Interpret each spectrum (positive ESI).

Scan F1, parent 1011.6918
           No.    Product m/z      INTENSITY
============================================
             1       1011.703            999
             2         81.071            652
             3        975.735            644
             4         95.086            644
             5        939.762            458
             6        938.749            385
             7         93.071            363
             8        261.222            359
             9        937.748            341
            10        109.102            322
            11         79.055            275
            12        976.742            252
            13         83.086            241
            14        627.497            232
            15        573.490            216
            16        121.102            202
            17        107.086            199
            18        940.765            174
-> Best ion formula, uncertain: C65H96KO6+. RT = 14.9 min.
Fragment ions: 79.055 = C6H7+; 81.071 = C6H9+; 83.086 = C6H11+; 93.071 = C7H9+; 95.086 = C7H11+; 107.086 = C8H11+; 109.102 = C8H13+; 121.102 = C9H13+; 261.222 = C18H29O+; 573.490 = C37H65O4+

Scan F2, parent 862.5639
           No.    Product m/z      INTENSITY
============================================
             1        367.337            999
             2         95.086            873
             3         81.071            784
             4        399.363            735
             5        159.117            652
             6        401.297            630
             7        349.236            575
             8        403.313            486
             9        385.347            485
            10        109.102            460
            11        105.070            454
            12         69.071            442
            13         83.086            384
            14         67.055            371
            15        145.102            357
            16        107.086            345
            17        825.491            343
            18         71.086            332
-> Small ions: 159.117 C12H15+, 145.102 C11H13+, 109.102 C8H13+, 107.086 C8H11+, 105.070 C8H9+, 95.086 C7H11+, 83.086 C6H11+, 81.071 C6H9+, 71.086 C5H11+, 69.071 C5H9+, 67.055 C5H7+. RT = 14.9 min

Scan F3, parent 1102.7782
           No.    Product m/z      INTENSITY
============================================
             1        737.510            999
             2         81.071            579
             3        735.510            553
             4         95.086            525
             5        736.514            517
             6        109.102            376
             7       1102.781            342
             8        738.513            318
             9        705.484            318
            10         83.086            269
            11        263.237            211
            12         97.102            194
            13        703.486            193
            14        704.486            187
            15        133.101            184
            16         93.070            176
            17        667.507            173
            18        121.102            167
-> Small ions: 133.101 C10H13+, 121.102 C9H13+, 109.102 C8H13+, 97.102 C7H13+, 95.086 C7H11+, 93.070 C7H9+, 83.086 C6H11+, 81.071 C6H9+. RT = 14.9 min

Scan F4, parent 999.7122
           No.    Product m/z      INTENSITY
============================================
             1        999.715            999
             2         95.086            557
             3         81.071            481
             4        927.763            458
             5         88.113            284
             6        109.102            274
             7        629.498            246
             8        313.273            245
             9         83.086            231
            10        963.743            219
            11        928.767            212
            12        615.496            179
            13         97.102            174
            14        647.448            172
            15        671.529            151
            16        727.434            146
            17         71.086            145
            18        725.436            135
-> Losses from the precursor: HCl to 963.743. Small ions: 109.102 C8H13+, 97.102 C7H13+, 95.086 C7H11+, 88.113 C5H14N+, 83.086 C6H11+, 81.071 C6H9+, 71.086 C5H11+. RT = 14.9 min

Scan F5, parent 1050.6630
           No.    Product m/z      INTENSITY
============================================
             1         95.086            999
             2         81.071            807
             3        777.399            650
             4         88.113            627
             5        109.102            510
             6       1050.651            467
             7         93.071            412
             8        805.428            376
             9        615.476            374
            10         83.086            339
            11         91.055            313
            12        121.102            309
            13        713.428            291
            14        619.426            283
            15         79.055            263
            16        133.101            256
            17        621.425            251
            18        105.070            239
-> Small ions: 133.101 C10H13+, 121.102 C9H13+, 109.102 C8H13+, 105.070 C8H9+, 95.086 C7H11+, 93.071 C7H9+, 91.055 C7H7+, 88.113 C5H14N+, 83.086 C6H11+, 81.071 C6H9+, 79.055 C6H7+. RT = 14.9 min

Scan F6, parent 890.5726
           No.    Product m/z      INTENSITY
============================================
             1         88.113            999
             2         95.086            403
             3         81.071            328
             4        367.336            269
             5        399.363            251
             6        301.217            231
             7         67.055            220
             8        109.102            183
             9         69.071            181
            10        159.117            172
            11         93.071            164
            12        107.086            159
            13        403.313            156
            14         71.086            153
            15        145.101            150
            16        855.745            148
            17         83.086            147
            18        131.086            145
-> Small ions: 145.101 C11H13+, 131.086 C10H11+, 109.102 C8H13+, 107.086 C8H11+, 95.086 C7H11+, 93.071 C7H9+, 88.113 C5H14N+, 83.086 C6H11+, 81.071 C6H9+, 71.086 C5H11+, 69.071 C5H9+, 67.055 C5H7+. RT = 15.0 min

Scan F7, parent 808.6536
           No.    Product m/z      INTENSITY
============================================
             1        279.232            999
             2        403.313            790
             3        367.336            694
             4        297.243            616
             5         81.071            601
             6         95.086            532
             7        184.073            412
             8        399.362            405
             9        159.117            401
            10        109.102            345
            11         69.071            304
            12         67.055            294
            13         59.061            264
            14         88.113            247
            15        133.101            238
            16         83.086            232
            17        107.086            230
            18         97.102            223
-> Small ions: 133.101 C10H13+, 109.102 C8H13+, 107.086 C8H11+, 97.102 C7H13+, 95.086 C7H11+, 88.113 C5H14N+, 83.086 C6H11+, 81.071 C6H9+, 69.071 C5H9+, 67.055 C5H7+, 59.061 C2H7N2+. RT = 15.0 min

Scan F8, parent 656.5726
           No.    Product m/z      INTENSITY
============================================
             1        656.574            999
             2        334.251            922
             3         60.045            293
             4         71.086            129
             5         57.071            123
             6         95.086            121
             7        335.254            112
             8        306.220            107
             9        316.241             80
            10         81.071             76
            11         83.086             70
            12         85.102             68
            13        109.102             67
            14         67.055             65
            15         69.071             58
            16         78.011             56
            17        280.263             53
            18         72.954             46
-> Small ions: 109.102 C8H13+, 95.086 C7H11+, 85.102 C6H13+, 83.086 C6H11+, 81.071 C6H9+, 71.086 C5H11+, 69.071 C5H9+, 67.055 C5H7+, 60.045 C2H6NO+, 57.071 C4H9+. RT = 15.0 min

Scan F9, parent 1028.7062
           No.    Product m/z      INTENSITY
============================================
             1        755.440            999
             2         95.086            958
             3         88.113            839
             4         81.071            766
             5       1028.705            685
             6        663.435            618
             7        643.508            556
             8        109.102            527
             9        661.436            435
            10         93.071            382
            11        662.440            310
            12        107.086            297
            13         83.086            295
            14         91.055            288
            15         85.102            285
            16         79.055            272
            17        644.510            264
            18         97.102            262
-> Small ions: 109.102 C8H13+, 107.086 C8H11+, 97.102 C7H13+, 95.086 C7H11+, 93.071 C7H9+, 91.055 C7H7+, 88.113 C5H14N+, 85.102 C6H13+, 83.086 C6H11+, 81.071 C6H9+, 79.055 C6H7+. RT = 15.0 min

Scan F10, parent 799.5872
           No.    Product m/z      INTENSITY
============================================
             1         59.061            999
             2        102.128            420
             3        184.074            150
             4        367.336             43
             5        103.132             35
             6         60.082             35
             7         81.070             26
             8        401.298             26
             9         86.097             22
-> Small ions: 102.128 C6H16N+, 59.061 C2H7N2+. RT = 15.0 min

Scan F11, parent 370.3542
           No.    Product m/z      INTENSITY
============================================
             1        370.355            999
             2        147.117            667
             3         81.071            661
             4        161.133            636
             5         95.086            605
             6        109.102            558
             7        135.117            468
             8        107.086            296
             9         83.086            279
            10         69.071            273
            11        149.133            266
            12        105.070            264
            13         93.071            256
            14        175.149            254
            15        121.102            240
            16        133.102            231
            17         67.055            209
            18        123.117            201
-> The ion is C27H45+. The selected precursor is its M+1 isotope peak. (p = 0.95). RT = 15.0 min

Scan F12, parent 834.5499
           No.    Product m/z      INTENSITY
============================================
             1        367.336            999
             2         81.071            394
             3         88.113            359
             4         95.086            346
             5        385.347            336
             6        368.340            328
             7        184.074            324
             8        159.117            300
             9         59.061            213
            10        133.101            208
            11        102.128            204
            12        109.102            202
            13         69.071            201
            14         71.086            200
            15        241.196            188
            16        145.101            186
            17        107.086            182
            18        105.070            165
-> Small ions: 145.101 C11H13+, 133.101 C10H13+, 109.102 C8H13+, 107.086 C8H11+, 105.070 C8H9+, 102.128 C6H16N+, 95.086 C7H11+, 88.113 C5H14N+, 81.071 C6H9+, 71.086 C5H11+, 69.071 C5H9+, 59.061 C2H7N2+. RT = 15.0 min

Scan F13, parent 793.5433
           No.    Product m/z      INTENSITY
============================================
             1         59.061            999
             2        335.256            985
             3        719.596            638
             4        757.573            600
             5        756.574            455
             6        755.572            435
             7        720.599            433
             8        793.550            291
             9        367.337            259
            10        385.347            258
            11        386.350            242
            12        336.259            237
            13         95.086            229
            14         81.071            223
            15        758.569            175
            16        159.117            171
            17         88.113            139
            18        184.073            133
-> Losses from the precursor: HCl to 757.573. Small ions: 95.086 C7H11+, 88.113 C5H14N+, 81.071 C6H9+, 59.061 C2H7N2+. RT = 15.0 min

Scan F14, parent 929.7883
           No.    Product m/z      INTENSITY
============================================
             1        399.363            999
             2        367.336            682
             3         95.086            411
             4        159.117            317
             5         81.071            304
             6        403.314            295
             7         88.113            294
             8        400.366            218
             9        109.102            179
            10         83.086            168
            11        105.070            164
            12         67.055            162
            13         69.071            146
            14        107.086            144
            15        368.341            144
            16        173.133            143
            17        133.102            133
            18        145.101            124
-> Best ion formula, uncertain: C57H105N2O7+. Another ion of the same compound would help confirm this. (p = 0.71). RT = 15.0 min.
Fragment ions: 67.055 = C5H7+; 69.071 = C5H9+; 81.071 = C6H9+; 83.086 = C6H11+; 88.113 = C5H14N+; 95.086 = C7H11+; 105.070 = C8H9+; 107.086 = C8H11+; 109.102 = C8H13+; 133.102 = C10H13+; 145.101 = C11H13+; 159.117 = C12H15+; 173.133 = C13H17+; 403.314 = C28H39N2+

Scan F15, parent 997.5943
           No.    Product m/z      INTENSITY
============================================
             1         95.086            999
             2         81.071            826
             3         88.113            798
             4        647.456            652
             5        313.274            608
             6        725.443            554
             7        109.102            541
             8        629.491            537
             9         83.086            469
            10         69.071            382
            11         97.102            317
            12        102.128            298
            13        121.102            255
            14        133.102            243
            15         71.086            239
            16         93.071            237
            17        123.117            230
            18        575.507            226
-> Small ions: 133.102 C10H13+, 123.117 C9H15+, 121.102 C9H13+, 109.102 C8H13+, 102.128 C6H16N+, 97.102 C7H13+, 95.086 C7H11+, 93.071 C7H9+, 88.113 C5H14N+, 83.086 C6H11+, 81.071 C6H9+, 71.086 C5H11+, 69.071 C5H9+. RT = 15.0 min

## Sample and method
Source: Homo sapiens
Mass spectrometer: Q-Exactive
Preparation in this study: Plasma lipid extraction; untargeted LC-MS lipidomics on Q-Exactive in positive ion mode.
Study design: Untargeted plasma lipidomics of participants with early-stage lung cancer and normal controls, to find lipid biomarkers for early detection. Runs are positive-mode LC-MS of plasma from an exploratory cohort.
Material: plasma
Method: positive mode LC-MS, Q-Exactive
Clinical group: normal control
Dataset: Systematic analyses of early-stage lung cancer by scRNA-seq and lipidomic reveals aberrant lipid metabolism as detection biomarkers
